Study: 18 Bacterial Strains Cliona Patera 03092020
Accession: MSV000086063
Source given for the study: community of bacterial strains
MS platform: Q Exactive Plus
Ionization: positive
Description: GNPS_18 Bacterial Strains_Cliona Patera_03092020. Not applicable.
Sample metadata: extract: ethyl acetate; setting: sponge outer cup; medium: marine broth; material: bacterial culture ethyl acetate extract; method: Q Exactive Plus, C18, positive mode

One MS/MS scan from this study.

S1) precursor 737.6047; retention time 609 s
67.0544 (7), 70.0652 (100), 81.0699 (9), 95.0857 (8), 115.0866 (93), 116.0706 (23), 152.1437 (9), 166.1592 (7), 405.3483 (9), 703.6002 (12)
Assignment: Tentative composition C43H81N2O7+. Likely class: Carboxylic acids and derivatives.
Candidates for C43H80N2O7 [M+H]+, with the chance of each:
CCCCCCCCCCC=CCCCCCC(CCCCCCCC(=O)NCC(=O)NC(CO)C(=O)O)OC(=O)CCCCCCCCCCC, p=0.06
CCCCC=CCCCCCCCC(=O)OC(CCCCCCCCCCCCCCC)CCCCCCCC(=O)NCC(=O)NC(CO)C(=O)O, p=0.04
CCCCCCCCCC=CCCCCCCCCCC(=O)OC(CCCCCCCC)CCCCCCCC(=O)NCC(=O)NC(CO)C(=O)O, p=0.03
none of these, p=0.87
Peaks:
67.0544 = C5H7+
70.0652 = C4H8N+
81.0699 = C6H9+
95.0857 = C7H11+
115.0866 = C5H11N2O+
116.0706 = C5H10NO2+
152.1437 = C10H18N+
166.1592 = C11H20N+
405.3483 = C25H45N2O2+
